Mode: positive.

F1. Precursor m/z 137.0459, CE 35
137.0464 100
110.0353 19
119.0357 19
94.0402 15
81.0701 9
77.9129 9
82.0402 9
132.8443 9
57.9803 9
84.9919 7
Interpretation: Tentatively Hypoxanthine, Oc1ncnc2nc[nH]c12 (C5H4N4O, [M+H]+). Class: Imidazopyrimidines. Estimated probability 0.62. The spectrum may be mixed. Retention time: 5.1 min.
Ranked candidates for C5H4N4O [M+H]+: Hypoxanthine, Oc1ncnc2nc[nH]c12: 0.62 | Allopurinol, Oc1ncnc2n[nH]cc12: 0.07 | not listed: 0.31
Peak formulas, by exact mass: 137.0464 C5H5N4O+ (precursor) | 119.0357 C5H3N4+ | 110.0353 C4H4N3O+ | 94.0402 C4H4N3+ | 82.0402 C3H4N3+

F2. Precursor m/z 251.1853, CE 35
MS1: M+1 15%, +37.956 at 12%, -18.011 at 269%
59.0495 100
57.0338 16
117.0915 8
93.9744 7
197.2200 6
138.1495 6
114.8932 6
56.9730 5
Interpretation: Tentatively Tetrapropylene glycol, CC(O)COC(C)COC(C)COC(C)CO or a related isomer (C12H26O5, [M+H]+). Class: Organooxygen compounds. Estimated probability 0.51. Retention time: 5.1 min.
Ranked candidates for C12H26O5 [M+H]+: Tetrapropylene glycol, CC(O)COC(C)COC(C)COC(C)CO: 0.38 | CC(O)COCC(C)OC(C)COCC(C)O: 0.07 | 1-[2-[2-(2-hydroxypropoxy)propoxy]propoxy]propan-2-ol, CC(O)COCC(C)OCC(C)OCC(C)O: 0.06 | 3-[3-[3-(3-hydroxypropoxy)propoxy]propoxy]propan-1-ol, OCCCOCCCOCCCOCCCO: 0.04 | not listed: 0.45
Peak formulas, by exact mass: 117.0915 C6H13O2+ | 59.0495 C3H7O+ | 57.0338 C3H5O+

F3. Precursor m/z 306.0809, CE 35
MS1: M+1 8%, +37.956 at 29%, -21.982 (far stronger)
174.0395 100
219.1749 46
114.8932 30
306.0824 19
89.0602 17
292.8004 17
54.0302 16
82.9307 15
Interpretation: The ion is C10H13N5NaO5+. A better scan would help confirm this. Retention time: 5.1 min.

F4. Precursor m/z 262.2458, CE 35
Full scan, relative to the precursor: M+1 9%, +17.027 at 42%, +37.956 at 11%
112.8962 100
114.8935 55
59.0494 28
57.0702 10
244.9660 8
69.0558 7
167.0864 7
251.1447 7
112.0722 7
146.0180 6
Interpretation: The ion is C15H33O3+. The selected precursor is its M+1 isotope peak. Retention time: 5.1 min.

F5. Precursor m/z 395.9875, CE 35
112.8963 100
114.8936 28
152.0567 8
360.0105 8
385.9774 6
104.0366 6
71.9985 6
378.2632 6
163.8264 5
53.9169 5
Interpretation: Likely inorganic or metal-containing ion. Estimated probability 0.80. The spectrum may be mixed. Retention time: 5.1 min.

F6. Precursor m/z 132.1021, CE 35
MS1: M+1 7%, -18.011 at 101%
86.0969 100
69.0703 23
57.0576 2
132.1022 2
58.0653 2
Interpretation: [M+H]+ of C6H13NO2; probably Isoleucine, CCC(C)C(N)C(=O)O or a near isomer. Estimated probability 0.83. Retention time: 5.1 min.
Ranked candidates for C6H13NO2 [M+H]+: Isoleucine, CCC(C)C(N)C(=O)O: 0.83 | not listed: 0.17
Peak formulas, by exact mass: 132.1022 C6H14NO2+ (precursor) | 86.0969 C5H12N+ | 69.0703 C5H9+

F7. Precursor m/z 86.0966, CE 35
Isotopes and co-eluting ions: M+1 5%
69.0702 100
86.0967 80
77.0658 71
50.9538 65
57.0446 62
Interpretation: The ion is C5H12N+. Retention time: 5.2 min.

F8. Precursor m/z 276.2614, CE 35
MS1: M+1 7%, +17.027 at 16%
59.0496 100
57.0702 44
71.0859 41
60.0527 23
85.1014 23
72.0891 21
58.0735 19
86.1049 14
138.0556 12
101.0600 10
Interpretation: Likely formula C16H34O3 ([M+H]+, ion C16H35O3+). The selected precursor is its M+1 isotope peak. Estimated probability 0.92. Retention time: 5.2 min.

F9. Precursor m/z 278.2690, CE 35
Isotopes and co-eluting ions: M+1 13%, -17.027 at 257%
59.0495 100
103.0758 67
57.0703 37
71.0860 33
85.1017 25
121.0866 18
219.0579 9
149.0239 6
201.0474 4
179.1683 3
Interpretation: Tentatively 1-[2-(2-methoxyethoxy)ethoxy]decane, CCCCCCCCCCOCCOCCOC or a related isomer (C15H32O3, [M+NH4]+). Estimated probability 0.52. Retention time: 5.2 min.
Ranked candidates for C15H32O3 [M+NH4]+: 1-[2-(2-methoxyethoxy)ethoxy]decane, CCCCCCCCCCOCCOCCOC: 0.52 | 2-(1-decoxypropan-2-yloxy)ethanol, CCCCCCCCCCOCC(C)OCCO: 0.04 | not listed: 0.44
Peak formulas, by exact mass: 121.0866 C5H13O3+ | 103.0758 C5H11O2+ | 85.1017 C6H13+ | 71.0860 C5H11+ | 59.0495 C3H7O+ | 57.0703 C4H9+

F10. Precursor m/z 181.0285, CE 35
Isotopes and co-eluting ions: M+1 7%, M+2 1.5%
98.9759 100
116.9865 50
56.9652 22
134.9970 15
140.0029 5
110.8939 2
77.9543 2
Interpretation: Likely inorganic or metal-containing ion. Estimated probability 0.80. Retention time: 5.2 min.

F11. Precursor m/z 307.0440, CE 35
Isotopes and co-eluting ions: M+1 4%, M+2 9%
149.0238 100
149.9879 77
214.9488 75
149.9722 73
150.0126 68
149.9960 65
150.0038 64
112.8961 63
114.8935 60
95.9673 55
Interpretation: Ion formula probably C10H12KN4O5+. Another ion of the same compound would help confirm this. Retention time: 5.2 min.

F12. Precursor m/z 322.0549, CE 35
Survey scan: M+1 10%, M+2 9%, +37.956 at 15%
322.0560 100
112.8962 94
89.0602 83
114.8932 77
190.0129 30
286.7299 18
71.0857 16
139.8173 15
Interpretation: The ion is C10H13KN5O5+. Another ion of the same compound would help confirm this. Retention time: 5.2 min.

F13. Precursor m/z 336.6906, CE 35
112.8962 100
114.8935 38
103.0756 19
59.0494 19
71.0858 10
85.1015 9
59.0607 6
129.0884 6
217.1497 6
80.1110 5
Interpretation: Likely inorganic or metal-containing ion. Estimated probability 0.80. Retention time: 5.2 min.

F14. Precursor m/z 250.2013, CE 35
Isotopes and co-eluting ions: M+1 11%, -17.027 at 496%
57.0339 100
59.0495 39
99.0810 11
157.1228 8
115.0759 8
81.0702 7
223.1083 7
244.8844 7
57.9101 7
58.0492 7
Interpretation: Ion formula probably C12H28NO4+. Estimated probability 0.67. Retention time: 5.2 min.
Ranked candidates for C12H24O4 [M+NH4]+: C=CCOCC(C)OCC(C)OCC(C)O: 0.31 | 2-[2-(2-prop-2-enoxypropoxy)propoxy]propan-1-ol, C=CCOC(C)COC(C)COC(C)CO: 0.05 | not listed: 0.64
Peak formulas, by exact mass: 157.1228 C9H17O2+ | 115.0759 C6H11O2+ | 99.0810 C6H11O+ | 81.0702 C6H9+ | 59.0495 C3H7O+ | 57.0339 C3H5O+

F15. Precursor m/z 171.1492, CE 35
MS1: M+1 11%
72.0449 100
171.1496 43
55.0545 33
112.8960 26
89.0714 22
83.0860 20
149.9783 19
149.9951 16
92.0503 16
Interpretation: Tentatively 3-Cyclohexyl-1,1-dimethylurea, CN(C)C(=O)NC1CCCCC1 (C9H18N2O, [M+H]+). Estimated probability 0.58. Retention time: 5.2 min.
Ranked candidates for C9H18N2O [M+H]+: 3-Cyclohexyl-1,1-dimethylurea, CN(C)C(=O)NC1CCCCC1: 0.58 | N,N,4,4,6-pentamethyl-5,6-dihydro-1,3-oxazin-2-amine, CC1CC(C)(C)N=C(N(C)C)O1: 0.05 | not listed: 0.37
Peak formulas, by exact mass: 171.1496 C9H19N2O+ (precursor) | 92.0503 C6H6N+ | 89.0714 C3H9N2O+ | 83.0860 C6H11+ | 72.0449 C3H6NO+ | 55.0545 C4H7+

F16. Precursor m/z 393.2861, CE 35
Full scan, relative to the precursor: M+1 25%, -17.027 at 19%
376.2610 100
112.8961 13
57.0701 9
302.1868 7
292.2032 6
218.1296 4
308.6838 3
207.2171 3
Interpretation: Tentatively CC(C)(C)C(=O)Nc1cc(NC(=O)C(C)(C)C)cc(NC(=O)C(C)(C)C)c1 or a related isomer (C21H33N3O3, [M+NH4]+). Class: Benzene and substituted derivatives. Estimated probability 0.51. Retention time: 5.2 min.
Ranked candidates for C21H33N3O3 [M+NH4]+: CC(C)(C)C(=O)Nc1cc(NC(=O)C(C)(C)C)cc(NC(=O)C(C)(C)C)c1: 0.36 | not listed: 0.64
Peak formulas, by exact mass: 376.2610 C21H34N3O3+ | 292.2032 C16H26N3O2+ | 57.0701 C4H9+

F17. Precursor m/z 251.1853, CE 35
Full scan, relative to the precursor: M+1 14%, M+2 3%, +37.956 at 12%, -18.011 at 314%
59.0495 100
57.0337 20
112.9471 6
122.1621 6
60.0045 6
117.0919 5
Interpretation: Tentatively Tetrapropylene glycol, CC(O)COC(C)COC(C)COC(C)CO or a related isomer (C12H26O5, [M+H]+). Class: Organooxygen compounds. Estimated probability 0.51. Retention time: 5.2 min.
Ranked candidates for C12H26O5 [M+H]+: Tetrapropylene glycol, CC(O)COC(C)COC(C)COC(C)CO: 0.38 | CC(O)COCC(C)OC(C)COCC(C)O: 0.07 | 1-[2-[2-(2-hydroxypropoxy)propoxy]propoxy]propan-2-ol, CC(O)COCC(C)OCC(C)OCC(C)O: 0.06 | 3-[3-[3-(3-hydroxypropoxy)propoxy]propoxy]propan-1-ol, OCCCOCCCOCCCOCCCO: 0.04 | not listed: 0.45
Peak formulas, by exact mass: 117.0919 C6H13O2+ | 59.0495 C3H7O+ | 57.0337 C3H5O+

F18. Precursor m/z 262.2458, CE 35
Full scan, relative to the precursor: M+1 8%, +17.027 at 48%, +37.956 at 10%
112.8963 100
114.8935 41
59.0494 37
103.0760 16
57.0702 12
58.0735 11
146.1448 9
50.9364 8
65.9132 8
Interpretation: The ion is C15H33O3+. The selected precursor is its M+1 isotope peak. Retention time: 5.2 min.

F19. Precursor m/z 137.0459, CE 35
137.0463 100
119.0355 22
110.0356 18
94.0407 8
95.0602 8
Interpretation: Likely formula C5H4N4O ([M+H]+, ion C5H5N4O+). Estimated probability 0.85. The spectrum may be mixed. Retention time: 5.2 min.
Ranked candidates for C5H4N4O [M+H]+: Hypoxanthine, Oc1ncnc2nc[nH]c12: 0.39 | Allopurinol, Oc1ncnc2n[nH]cc12: 0.07 | not listed: 0.54
Peak formulas, by exact mass: 137.0463 C5H5N4O+ (precursor) | 119.0355 C5H3N4+ | 110.0356 C4H4N3O+ | 94.0407 C4H4N3+

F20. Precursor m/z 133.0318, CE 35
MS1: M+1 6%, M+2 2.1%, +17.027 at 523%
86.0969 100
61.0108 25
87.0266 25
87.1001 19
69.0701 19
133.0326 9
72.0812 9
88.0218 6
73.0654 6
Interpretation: Mass differences fit CH2O2 to 87.0266. No formula scored well. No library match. Retention time: 5.2 min.

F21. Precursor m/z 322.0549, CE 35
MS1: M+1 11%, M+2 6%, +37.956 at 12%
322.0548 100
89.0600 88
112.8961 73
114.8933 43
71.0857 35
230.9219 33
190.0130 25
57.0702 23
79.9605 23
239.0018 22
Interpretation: Ion formula probably C10H13KN5O5+. Another ion of the same compound would help confirm this. Retention time: 5.2 min.

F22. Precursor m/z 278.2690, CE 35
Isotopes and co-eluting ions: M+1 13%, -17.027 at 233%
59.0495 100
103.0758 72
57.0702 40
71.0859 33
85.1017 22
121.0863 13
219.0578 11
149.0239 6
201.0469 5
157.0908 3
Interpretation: Tentatively 1-[2-(2-methoxyethoxy)ethoxy]decane, CCCCCCCCCCOCCOCCOC or a related isomer (C15H32O3, [M+NH4]+). Class: Organooxygen compounds. Estimated probability 0.52. Retention time: 5.3 min.
Ranked candidates for C15H32O3 [M+NH4]+: 1-[2-(2-methoxyethoxy)ethoxy]decane, CCCCCCCCCCOCCOCCOC: 0.52 | 2-(1-decoxypropan-2-yloxy)ethanol, CCCCCCCCCCOCC(C)OCCO: 0.04 | not listed: 0.44
Peak formulas, by exact mass: 121.0863 C5H13O3+ | 103.0758 C5H11O2+ | 85.1017 C6H13+ | 71.0859 C5H11+ | 59.0495 C3H7O+ | 57.0702 C4H9+

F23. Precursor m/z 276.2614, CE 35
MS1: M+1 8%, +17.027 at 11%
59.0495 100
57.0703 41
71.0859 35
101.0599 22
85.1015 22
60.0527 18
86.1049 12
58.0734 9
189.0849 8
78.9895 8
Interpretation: Likely formula C16H34O3 ([M+H]+, ion C16H35O3+). The selected precursor is its M+1 isotope peak. Estimated probability 0.91. Retention time: 5.3 min.

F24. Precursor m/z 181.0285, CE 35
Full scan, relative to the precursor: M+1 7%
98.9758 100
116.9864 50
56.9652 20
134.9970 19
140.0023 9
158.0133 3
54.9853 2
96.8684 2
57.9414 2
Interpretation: Likely inorganic or metal-containing ion. Estimated probability 0.80. Retention time: 5.3 min.

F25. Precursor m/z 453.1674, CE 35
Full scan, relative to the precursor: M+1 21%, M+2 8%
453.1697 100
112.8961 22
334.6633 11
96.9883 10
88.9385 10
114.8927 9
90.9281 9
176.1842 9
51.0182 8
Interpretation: Ion formula probably C24H30KO6+. Another ion of the same compound would help confirm this. Retention time: 5.3 min.

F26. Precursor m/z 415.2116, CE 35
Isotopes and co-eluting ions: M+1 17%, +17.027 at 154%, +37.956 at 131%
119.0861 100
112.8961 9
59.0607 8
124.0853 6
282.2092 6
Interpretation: Ion formula probably C24H31O6+. Estimated probability 0.54. Retention time: 5.3 min.
Ranked candidates for C24H32O7 [M+H-H2O]+: Schizandrin, COc1cc2c(c(OC)c1OC)-c1c(cc(OC)c(OC)c1OC)CC(C)(O)C(C)C2: 0.30 | not listed: 0.70
Peak formulas, by exact mass: 119.0861 C9H11+

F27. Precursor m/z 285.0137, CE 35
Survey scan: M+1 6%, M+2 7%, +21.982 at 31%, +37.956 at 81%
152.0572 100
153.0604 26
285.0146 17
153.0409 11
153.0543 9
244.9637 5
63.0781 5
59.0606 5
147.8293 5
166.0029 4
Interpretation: The ion is C6H15KO8P+. Another ion of the same compound would help confirm this. Much of the strong signal is not assigned to this ion. Retention time: 5.3 min.

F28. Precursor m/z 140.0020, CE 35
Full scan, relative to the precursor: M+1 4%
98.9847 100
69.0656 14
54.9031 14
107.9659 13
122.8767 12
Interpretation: Likely inorganic or metal-containing ion. Estimated probability 0.65. Retention time: 5.3 min.

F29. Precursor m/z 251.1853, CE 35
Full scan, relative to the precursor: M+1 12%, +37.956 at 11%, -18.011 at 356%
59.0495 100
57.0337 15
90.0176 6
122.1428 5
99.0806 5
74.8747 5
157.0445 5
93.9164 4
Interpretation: Tentatively Tetrapropylene glycol, CC(O)COC(C)COC(C)COC(C)CO or a related isomer (C12H26O5, [M+H]+). Class: Organooxygen compounds. Estimated probability 0.51. Retention time: 5.3 min.
Ranked candidates for C12H26O5 [M+H]+: Tetrapropylene glycol, CC(O)COC(C)COC(C)COC(C)CO: 0.28 | CC(O)COCC(C)OC(C)COCC(C)O: 0.05 | 1-[2-[2-(2-hydroxypropoxy)propoxy]propoxy]propan-2-ol, CC(O)COCC(C)OCC(C)OCC(C)O: 0.04 | CC(O)COC(C)COCC(C)OCC(C)O: 0.04 | not listed: 0.59
Peak formulas, by exact mass: 99.0806 C6H11O+ | 59.0495 C3H7O+ | 57.0337 C3H5O+

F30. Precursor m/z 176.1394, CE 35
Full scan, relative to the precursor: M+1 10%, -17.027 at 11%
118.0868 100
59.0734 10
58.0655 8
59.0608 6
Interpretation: Ion formula probably C7H18N3O2+. Estimated probability 0.84. Retention time: 5.3 min.
Peak formulas, by exact mass: 118.0868 C5H12NO2+ | 59.0608 C2H7N2+ | 58.0655 C3H8N+

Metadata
Organism or sample type: Vibrio cholerae
Instrument: Thermo Fusion Orbitrap
Study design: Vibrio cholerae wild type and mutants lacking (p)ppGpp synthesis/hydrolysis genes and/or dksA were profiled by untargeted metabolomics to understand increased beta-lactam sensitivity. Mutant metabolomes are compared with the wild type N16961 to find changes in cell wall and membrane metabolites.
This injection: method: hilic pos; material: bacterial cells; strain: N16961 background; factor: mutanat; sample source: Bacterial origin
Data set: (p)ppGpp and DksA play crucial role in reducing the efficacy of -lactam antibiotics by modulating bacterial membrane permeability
